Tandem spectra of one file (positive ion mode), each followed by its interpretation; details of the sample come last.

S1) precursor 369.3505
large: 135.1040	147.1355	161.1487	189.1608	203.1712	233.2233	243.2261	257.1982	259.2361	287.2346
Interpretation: Ion formula probably C27H45+. This scan alone may not settle the call. Some main peaks are unassigned, so the spectrum may be mixed. Retention 1715 s.

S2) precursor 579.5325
large: 95.0852 [C7H11+]	579.5336 [C37H71O4+ (precursor)]
medium: 97.1009 [C7H13+]	109.1011 [C8H13+]	123.1168 [C9H15+]	239.2370 [C16H31O+]
small: 111.1167 [C8H15+]	137.1325 [C10H17+]	151.1481 [C11H19+]	267.2683 [C18H35O+]
Interpretation: Ion formula probably C37H71O4+. Retention 1716 s.

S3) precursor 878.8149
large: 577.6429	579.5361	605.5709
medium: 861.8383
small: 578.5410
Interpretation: Ion formula probably C55H108NO6+. This scan alone may not settle the call. Retention 1718 s.

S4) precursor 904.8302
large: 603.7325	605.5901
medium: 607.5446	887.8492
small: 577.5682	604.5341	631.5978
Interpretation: The ion is C57H110NO6+. This scan alone may not settle the call. Retention 1718 s.

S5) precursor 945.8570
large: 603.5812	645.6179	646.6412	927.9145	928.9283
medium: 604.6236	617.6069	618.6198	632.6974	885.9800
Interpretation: Ion formula probably C59H113N2O6+. This ion alone may not settle the call. Retention 1721 s.

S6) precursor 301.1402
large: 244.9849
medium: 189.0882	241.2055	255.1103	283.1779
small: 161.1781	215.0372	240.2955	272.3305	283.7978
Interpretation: Ion formula probably C16H22NaO4+. This scan alone may not settle the call. Retention 1728 s.

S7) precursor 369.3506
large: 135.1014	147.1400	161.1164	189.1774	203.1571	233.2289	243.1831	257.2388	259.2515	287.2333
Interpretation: Ion formula probably C27H45+. This scan alone may not settle the call. Some main peaks are unassigned, so the spectrum may be mixed. Retention 1729 s.

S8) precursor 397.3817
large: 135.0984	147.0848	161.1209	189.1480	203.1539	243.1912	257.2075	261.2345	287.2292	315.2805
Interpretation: Ion formula probably C29H49+. This scan alone may not settle the call. Some main peaks are unassigned, so the spectrum may be mixed. Retention 1731 s.

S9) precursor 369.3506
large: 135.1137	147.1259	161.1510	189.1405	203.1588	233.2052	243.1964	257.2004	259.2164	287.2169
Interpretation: Ion formula probably C27H45+. This scan alone may not settle the call. Some main peaks are unassigned, so the spectrum may be mixed. Retention 1740 s.

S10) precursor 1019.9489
large: 1019.9496 [C72H123O2+ (precursor)]
medium: 95.0851 [C7H11+]	135.1168 [C10H15+]	147.1168 [C11H15+]	161.1324 [C12H17+]	369.3512 [C27H45+]	689.6234 [C48H81O2+]	737.6956 [C54H89+]
small: 109.1009 [C8H13+]	149.1324 [C11H17+]
Interpretation: [M+H]+ of C72H122O2; a weak lead is CC(C)CCCC(C)C1CCC2C3CC=C4CC(CCCCCCCCC=CCCCCCCCC(=O)OC5CCC6(C)C(=CCC7C6CCC6(C)C(C(C)CCCC(C)C)CCC76)C5)CCC4(C)C3CCC12C or something close to it. Likely class: Steroids and steroid derivatives. Estimated probability 0.50. Retention 1742 s.
Chance of each structure for C72H122O2 [M+H]+: CC(C)CCCC(C)C1CCC2C3CC=C4CC(CCCCCCCCC=CCCCCCCCC(=O)OC5CCC6(C)C(=CCC7C6CCC6(C)C(C(C)CCCC(C)C)CCC76)C5)CCC4(C)C3CCC12C (40%); something else (60%)

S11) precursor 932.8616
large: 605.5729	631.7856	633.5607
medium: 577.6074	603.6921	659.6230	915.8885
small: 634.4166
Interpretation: Ion formula probably C59H114NO6+. Retention 1749 s.

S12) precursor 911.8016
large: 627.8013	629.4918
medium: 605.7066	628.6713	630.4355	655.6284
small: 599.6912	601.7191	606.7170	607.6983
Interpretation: The ion is C57H108NaO6+. This scan alone may not settle the call. Retention 1750 s.

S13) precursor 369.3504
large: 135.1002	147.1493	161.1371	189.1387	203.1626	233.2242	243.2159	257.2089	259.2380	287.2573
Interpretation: Ion formula probably C27H45+. This scan alone may not settle the call. Some main peaks are unassigned, so the spectrum may be mixed. Retention 1752 s.

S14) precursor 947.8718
large: 578.5242	647.5972 [C42H79O4+]	648.5981	665.5407	674.6157
medium: 95.0853 [C7H11+]	109.1007 [C8H13+]	625.5197	643.5632 [C37H75N2O6+]	887.7998
Interpretation: Ion formula probably C59H115N2O6+. This ion alone may not settle the call. Estimated probability 0.68. Retention 1755 s.

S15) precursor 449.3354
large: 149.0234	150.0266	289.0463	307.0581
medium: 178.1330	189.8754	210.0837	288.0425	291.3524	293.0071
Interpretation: Ion formula probably C26H45N2O4+. This scan alone may not settle the call. Retention 1757 s.

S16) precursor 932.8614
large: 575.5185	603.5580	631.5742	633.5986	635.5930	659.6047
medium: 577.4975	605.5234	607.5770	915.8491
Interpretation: The ion is C59H114NO6+. This scan alone may not settle the call. Retention 1760 s.

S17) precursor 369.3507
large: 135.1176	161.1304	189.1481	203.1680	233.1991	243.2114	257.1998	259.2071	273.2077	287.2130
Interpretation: Ion formula probably C27H45+. Some main peaks are unassigned, so the spectrum may be mixed. Retention 1764 s.

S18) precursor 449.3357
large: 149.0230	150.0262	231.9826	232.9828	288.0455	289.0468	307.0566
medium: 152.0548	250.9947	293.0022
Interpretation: Ion formula probably C26H45N2O4+. This scan alone may not settle the call. Retention 1765 s.

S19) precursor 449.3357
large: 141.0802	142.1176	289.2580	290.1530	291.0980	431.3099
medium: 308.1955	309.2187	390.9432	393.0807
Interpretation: Ion formula probably C26H45N2O4+. This scan alone may not settle the call. Some main peaks are unassigned, so the spectrum may be mixed. Retention 1766 s.

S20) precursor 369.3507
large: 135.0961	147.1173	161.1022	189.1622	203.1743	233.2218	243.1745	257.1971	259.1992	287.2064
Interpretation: Ion formula probably C27H45+. This scan alone may not settle the call. Some main peaks are unassigned, so the spectrum may be mixed. Retention 1776 s.

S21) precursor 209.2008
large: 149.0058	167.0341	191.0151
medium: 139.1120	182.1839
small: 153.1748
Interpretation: The ion is C13H25N2+. This scan alone may not settle the call. Some main peaks are unassigned, so the spectrum may be mixed. Retention 1780 s.

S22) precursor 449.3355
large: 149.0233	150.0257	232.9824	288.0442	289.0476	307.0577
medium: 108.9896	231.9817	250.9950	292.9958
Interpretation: Ion formula probably C26H45N2O4+. This scan alone may not settle the call. Retention 1785 s.

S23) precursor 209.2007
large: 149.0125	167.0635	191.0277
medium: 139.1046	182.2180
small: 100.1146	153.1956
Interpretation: The ion is C13H25N2+. This scan alone may not settle the call. Some main peaks are unassigned, so the spectrum may be mixed. Retention 1793 s.

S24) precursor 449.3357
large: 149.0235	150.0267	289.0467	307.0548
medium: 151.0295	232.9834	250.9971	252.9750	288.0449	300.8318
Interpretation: Ion formula probably C26H45N2O4+. This scan alone may not settle the call. Retention 1796 s.

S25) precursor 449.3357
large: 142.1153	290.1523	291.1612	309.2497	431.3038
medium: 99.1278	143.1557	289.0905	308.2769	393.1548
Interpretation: Ion formula probably C26H45N2O4+. This scan alone may not settle the call. Retention 1797 s.

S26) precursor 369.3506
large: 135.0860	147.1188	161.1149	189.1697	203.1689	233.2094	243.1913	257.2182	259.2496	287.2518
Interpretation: Ion formula probably C27H45+. This scan alone may not settle the call. Some main peaks are unassigned, so the spectrum may be mixed. Retention 1801 s.

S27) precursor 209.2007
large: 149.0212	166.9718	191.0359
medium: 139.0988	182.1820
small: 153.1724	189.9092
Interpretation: The ion is C13H25N2+. This scan alone may not settle the call. Some main peaks are unassigned, so the spectrum may be mixed. Retention 1805 s.

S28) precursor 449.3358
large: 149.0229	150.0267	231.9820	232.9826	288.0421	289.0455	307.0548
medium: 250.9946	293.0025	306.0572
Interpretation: Ion formula probably C26H45N2O4+. This scan alone may not settle the call. Retention 1808 s.

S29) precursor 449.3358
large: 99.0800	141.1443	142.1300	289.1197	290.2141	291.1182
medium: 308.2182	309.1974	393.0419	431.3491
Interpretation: Ion formula probably C26H45N2O4+. This scan alone may not settle the call. Some main peaks are unassigned, so the spectrum may be mixed. Retention 1809 s.

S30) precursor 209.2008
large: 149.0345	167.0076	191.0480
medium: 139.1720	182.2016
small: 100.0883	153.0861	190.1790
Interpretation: Likely siloxane background ion. This scan alone may not settle the call. Estimated probability 0.93. Retention 1818 s.

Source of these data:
Organism or sample type: Homo sapiens
Preparation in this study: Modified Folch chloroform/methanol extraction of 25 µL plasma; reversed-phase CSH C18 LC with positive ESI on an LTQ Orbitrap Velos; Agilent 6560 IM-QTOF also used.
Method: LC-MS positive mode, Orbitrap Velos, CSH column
Material: plasma
Extract: modified Folch chloroform/methanol
Dataset: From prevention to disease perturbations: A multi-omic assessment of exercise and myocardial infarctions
